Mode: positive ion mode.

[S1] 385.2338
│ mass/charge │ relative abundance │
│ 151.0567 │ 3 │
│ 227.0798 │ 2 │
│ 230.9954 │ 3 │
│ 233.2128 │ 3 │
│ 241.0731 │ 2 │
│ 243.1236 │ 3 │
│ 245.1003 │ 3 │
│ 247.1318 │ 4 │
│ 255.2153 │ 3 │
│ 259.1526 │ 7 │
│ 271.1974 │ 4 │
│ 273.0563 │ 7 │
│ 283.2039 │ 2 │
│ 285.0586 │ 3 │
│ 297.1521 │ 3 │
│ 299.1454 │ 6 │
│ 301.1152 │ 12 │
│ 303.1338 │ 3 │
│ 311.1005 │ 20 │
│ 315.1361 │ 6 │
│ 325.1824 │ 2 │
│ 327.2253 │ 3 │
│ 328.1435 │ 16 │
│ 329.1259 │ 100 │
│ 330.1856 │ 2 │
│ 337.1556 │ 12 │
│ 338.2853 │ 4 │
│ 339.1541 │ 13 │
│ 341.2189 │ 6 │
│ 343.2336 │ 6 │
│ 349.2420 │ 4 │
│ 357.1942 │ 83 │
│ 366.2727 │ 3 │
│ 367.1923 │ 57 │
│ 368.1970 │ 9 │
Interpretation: The ion is C24H33O4+. This scan alone may not settle the call. Some main peaks are unassigned, so the spectrum may be mixed. Retention 1210 s.

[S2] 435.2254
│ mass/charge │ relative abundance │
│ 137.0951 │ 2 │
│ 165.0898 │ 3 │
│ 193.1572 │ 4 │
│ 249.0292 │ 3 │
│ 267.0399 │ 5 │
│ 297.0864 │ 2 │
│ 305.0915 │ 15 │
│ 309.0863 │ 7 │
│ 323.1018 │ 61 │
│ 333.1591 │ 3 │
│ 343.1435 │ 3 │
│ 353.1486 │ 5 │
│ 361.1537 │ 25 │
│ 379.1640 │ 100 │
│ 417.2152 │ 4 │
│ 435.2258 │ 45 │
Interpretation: Neutral losses: C4H8 to 379.1640. Formula candidates: C24H36O5P+ (97% of fragment height). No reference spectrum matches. Retention 1214 s.

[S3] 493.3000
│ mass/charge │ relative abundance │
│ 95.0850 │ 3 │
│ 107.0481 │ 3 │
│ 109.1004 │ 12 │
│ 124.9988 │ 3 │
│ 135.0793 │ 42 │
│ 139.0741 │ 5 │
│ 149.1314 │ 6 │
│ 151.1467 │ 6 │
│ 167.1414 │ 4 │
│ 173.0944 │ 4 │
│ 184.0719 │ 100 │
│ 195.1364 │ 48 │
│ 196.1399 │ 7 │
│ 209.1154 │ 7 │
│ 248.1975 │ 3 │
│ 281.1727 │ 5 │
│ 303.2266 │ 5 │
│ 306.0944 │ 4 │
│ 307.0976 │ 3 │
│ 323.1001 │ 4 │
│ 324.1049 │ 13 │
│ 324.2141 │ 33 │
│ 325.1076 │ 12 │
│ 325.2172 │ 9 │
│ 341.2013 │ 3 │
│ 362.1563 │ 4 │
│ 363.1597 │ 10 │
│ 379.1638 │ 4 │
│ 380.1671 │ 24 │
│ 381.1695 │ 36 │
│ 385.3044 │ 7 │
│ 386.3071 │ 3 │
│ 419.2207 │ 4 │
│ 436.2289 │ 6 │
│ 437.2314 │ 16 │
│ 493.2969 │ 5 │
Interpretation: By mass alone: 151.1467 C11H19+, 149.1314 C11H17+, 135.0793 C9H11O+, 109.1004 C8H13+. Formula candidates: C23H46N2O7P+ (72% of fragment height). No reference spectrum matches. Retention 1221 s.

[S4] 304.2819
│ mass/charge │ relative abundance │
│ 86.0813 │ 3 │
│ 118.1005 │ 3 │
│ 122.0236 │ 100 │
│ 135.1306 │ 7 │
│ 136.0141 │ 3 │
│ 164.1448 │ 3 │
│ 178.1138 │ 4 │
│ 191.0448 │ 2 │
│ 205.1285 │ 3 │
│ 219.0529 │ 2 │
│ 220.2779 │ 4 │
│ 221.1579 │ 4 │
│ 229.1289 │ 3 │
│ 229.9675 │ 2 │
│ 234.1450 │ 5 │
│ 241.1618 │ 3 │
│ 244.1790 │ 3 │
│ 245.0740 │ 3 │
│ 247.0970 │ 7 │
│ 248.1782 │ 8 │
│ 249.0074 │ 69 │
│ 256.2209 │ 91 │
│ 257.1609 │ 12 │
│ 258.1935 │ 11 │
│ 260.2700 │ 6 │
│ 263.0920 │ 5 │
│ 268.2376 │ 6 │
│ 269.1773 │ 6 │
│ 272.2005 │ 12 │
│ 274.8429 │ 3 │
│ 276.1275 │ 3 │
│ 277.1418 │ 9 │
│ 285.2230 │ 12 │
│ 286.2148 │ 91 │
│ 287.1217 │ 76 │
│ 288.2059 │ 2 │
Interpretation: Best ion formula, uncertain: C17H38NO3+. Retention 1224 s.

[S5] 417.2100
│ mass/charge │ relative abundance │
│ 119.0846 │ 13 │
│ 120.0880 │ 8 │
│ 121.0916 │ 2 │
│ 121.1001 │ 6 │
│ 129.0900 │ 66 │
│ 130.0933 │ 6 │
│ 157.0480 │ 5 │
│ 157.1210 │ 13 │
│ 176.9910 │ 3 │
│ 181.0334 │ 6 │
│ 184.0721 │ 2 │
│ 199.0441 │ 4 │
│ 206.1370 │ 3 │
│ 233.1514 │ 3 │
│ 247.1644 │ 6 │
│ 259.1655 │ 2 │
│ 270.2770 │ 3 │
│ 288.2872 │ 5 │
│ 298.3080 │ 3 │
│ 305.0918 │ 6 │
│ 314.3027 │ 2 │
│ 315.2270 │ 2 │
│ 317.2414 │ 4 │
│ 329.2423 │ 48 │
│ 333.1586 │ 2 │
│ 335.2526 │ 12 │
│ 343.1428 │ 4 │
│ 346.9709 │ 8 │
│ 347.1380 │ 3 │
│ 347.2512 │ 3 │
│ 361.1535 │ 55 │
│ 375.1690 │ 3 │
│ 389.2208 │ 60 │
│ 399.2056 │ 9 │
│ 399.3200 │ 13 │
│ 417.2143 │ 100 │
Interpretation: By mass alone: 157.1210 C9H17O2+, 129.0900 C7H13O2+, 121.1001 C9H13+, 119.0846 C9H11+. No formula scored well. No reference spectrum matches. Retention 1225 s.

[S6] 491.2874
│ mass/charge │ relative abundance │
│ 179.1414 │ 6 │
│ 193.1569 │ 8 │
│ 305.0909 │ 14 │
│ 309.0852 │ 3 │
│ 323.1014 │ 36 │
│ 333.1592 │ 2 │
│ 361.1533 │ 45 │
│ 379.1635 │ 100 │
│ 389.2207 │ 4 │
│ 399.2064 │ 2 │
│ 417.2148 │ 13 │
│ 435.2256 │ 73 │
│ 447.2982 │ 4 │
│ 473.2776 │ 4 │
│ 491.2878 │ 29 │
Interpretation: Likely formula C28H43O5P ([M+H]+, ion C28H44O5P+). Confidence 0.85. Retention 1227 s.
Peak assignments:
491.2878 = C28H44O5P+ (precursor)
473.2776 = C28H42O4P+ loss of H2O
447.2982 = C27H44O3P+ loss of CO2
435.2256 = C24H36O5P+ loss of C4H8
417.2148 = C24H34O4P+ loss of C4H10O
379.1635 = C20H28O5P+
361.1533 = C20H26O4P+
323.1014 = C16H20O5P+
305.0909 = C16H18O4P+
193.1569 = C13H21O+
179.1414 = C12H19O+

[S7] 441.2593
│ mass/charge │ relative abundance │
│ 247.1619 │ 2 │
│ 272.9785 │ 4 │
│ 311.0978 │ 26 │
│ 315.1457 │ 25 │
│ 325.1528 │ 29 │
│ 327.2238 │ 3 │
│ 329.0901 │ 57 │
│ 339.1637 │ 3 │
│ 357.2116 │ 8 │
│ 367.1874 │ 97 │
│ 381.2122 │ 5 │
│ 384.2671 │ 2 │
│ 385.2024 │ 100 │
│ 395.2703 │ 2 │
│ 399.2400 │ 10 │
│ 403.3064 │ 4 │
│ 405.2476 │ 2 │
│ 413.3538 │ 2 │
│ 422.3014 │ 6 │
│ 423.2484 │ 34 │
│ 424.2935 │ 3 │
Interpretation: The ion is C27H37O5+. This scan alone may not settle the call. Retention 1230 s.

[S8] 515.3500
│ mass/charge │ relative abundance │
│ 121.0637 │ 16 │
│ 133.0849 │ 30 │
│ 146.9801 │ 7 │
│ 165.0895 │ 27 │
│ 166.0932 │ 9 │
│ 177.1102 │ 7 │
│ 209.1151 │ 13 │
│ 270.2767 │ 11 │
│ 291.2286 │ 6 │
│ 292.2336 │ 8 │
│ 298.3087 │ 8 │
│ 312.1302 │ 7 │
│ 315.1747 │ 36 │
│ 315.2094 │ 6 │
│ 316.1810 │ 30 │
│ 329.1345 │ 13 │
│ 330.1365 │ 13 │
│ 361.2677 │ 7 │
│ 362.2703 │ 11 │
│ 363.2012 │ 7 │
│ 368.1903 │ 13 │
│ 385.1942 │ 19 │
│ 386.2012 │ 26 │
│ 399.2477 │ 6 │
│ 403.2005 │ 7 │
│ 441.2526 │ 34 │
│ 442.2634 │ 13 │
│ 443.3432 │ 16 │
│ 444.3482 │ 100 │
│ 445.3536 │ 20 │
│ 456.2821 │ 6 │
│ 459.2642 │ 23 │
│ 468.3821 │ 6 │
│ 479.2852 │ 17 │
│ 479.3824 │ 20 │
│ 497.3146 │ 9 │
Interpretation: By mass alone: 133.0849 C6H13O3+, 121.0637 C8H9O+. No formula scored well. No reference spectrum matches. Retention 1230 s.

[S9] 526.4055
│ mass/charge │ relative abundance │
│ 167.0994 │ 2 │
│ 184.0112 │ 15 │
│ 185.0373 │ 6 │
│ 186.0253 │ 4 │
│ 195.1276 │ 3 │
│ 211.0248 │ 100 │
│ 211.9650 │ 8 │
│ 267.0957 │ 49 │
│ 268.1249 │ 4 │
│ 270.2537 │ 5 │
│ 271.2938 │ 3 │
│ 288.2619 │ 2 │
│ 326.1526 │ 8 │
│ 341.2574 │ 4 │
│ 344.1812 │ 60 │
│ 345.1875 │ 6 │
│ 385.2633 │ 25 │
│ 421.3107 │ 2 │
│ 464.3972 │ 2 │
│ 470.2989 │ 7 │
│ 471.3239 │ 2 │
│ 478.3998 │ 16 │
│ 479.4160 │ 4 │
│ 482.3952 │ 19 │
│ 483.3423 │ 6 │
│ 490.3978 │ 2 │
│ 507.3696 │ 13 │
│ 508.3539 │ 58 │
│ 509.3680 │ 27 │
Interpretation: Best ion formula, uncertain: C30H56NO6+. This scan alone may not settle the call. Retention 1235 s.

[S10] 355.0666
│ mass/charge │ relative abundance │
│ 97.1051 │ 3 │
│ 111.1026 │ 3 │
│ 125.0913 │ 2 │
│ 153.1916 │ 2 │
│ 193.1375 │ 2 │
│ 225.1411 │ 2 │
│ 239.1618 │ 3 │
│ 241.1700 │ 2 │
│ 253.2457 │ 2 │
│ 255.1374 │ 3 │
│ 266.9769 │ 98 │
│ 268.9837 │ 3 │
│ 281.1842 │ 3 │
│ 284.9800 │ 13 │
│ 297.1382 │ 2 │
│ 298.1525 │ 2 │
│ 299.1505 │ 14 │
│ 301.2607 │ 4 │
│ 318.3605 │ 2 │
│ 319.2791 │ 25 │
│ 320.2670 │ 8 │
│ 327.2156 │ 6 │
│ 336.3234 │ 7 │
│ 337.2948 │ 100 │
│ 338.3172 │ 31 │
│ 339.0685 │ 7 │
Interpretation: Likely siloxane background ion. This scan alone may not settle the call. Confidence 0.93. Retention 1239 s.

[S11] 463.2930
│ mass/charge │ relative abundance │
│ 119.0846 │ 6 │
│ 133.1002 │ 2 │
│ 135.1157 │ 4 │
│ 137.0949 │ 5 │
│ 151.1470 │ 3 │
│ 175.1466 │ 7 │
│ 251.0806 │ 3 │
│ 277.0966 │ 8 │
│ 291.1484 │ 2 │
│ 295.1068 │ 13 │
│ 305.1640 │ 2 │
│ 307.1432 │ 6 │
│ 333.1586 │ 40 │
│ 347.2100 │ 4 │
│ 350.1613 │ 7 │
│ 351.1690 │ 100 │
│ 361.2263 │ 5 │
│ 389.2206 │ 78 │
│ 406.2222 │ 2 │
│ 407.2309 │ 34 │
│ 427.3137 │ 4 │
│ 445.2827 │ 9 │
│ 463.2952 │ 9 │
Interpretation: Neutral losses: C4H8 to 407.2309. Formula candidates: C27H44O4P+ (97% of fragment height); C29H39N2O3+ (89% of fragment height). Top candidate: [M+H]+ of C27H43O4P. Under C27H44O4P+: assigned ions: 445.2827 C27H42O3P+, 407.2309 C23H36O4P+, 389.2206 C23H34O3P+, 351.1690 C19H28O4P+, 333.1586 C19H26O3P+, 307.1432 C17H24O3P+, 295.1068 C15H20O4P+, 277.0966 C15H18O3P+, 175.1466 C13H19+, 137.0949 C9H13O+, 119.0846 C9H11+. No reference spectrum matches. Retention 1249 s.

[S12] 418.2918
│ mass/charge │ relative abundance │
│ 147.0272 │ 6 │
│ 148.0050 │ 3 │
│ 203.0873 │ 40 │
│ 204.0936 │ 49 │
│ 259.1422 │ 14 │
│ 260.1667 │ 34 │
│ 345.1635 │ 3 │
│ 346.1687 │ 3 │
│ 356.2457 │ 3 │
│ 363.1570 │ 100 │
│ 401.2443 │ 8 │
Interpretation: The ion is C25H40NO4+. This scan alone may not settle the call. Retention 1258 s.

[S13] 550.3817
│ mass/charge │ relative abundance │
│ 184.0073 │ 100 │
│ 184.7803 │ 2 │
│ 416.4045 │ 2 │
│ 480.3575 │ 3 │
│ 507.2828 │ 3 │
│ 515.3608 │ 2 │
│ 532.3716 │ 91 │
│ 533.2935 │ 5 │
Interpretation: Best ion formula, uncertain: C28H57NO7P+. This scan alone may not settle the call. Retention 1260 s.

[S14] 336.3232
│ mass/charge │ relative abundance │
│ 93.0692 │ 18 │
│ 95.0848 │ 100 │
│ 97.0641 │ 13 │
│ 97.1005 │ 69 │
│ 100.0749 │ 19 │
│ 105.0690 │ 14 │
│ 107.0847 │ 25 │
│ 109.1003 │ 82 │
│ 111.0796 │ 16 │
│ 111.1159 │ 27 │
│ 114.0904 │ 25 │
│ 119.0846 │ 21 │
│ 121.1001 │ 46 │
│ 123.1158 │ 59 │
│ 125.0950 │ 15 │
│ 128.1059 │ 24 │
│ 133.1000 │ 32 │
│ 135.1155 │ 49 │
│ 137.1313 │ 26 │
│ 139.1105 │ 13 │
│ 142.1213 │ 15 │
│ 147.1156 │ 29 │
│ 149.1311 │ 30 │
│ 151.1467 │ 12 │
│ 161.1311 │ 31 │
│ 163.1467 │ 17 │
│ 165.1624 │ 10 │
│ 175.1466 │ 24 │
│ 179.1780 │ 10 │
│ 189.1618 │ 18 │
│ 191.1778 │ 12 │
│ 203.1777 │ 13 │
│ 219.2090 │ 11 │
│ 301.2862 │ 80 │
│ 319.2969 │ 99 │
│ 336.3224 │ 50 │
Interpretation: Tentatively the lipid FA 22:2 amide (C22H41NO, [M+H]+). Confidence 0.79. Retention 1274 s.
Peak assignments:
336.3224 = C22H42NO+ (precursor)
319.2969 = C22H39O+ loss of NH3
301.2862 = C22H37+ loss of H2O + NH3
219.2090 = C16H27+
191.1778 = C14H23+
179.1780 = C13H23+
175.1466 = C13H19+
165.1624 = C12H21+
163.1467 = C12H19+
161.1311 = C12H17+
151.1467 = C11H19+
149.1311 = C11H17+
147.1156 = C11H15+
142.1213 = C8H16NO+
139.1105 = C9H15O+
137.1313 = C10H17+
135.1155 = C10H15+
133.1000 = C10H13+
128.1059 = C7H14NO+
125.0950 = C8H13O+
123.1158 = C9H15+
121.1001 = C9H13+
119.0846 = C9H11+
114.0904 = C6H12NO+
111.1159 = C8H15+
111.0796 = C7H11O+
109.1003 = C8H13+
107.0847 = C8H11+
105.0690 = C8H9+
100.0749 = C5H10NO+
97.1005 = C7H13+
97.0641 = C6H9O+
95.0848 = C7H11+
93.0692 = C7H9+

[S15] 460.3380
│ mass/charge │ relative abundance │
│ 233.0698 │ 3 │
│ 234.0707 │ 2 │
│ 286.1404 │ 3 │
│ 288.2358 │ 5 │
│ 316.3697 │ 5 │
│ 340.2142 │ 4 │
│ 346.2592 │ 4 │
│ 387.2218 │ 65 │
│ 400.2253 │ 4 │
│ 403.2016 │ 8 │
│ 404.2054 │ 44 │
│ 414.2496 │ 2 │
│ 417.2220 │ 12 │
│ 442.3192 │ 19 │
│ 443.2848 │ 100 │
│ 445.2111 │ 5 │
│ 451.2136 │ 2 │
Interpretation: Best ion formula, uncertain: C28H46NO4+. This scan alone may not settle the call. Some main peaks are unassigned, so the spectrum may be mixed. Retention 1277 s.

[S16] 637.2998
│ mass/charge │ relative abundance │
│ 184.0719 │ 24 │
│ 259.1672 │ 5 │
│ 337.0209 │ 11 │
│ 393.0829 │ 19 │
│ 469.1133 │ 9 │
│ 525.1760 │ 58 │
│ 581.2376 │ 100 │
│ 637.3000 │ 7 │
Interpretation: [M+H]+ of C33H50O8P2; best candidate, uncertain: CC(C)(C)c1ccc(OP2(=O)OCC3(CO2)COP(=O)(Oc2ccc(C(C)(C)C)cc2C(C)(C)C)OC3)c(C(C)(C)C)c1. This scan alone may not settle the call. Confidence 0.59. Retention 1277 s.
Peak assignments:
637.3000 = C33H51O8P2+ (precursor)
581.2376 = C29H43O8P2+ loss of C4H8
525.1760 = C25H35O8P2+
469.1133 = C21H27O8P2+
393.0829 = C15H23O8P2+
337.0209 = C11H15O8P2+
259.1672 = C17H23O2+
184.0719 = C9H12O4+•
Candidates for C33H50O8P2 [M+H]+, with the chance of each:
CC(C)(C)c1ccc(OP2(=O)OCC3(CO2)COP(=O)(Oc2ccc(C(C)(C)C)cc2C(C)(C)C)OC3)c(C(C)(C)C)c1: 0.59
other: 0.41

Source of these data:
Organism or sample type: Homo sapiens
MS platform: LTQ Orbitrap Velos
Preparation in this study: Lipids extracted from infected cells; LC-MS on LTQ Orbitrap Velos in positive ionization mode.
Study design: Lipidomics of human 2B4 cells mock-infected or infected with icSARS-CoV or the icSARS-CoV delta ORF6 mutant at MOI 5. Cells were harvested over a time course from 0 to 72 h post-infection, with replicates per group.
Run details: dose: MOI 5; method: lipidomics, positive ionization, LTQ Orbitrap Velos; strain: 2B4; material: cells; treatment: mock infection; time: 24 h post-infection
Study: Lipidomics charactarization of SARS infected 2B4 cells positive ionization
Repository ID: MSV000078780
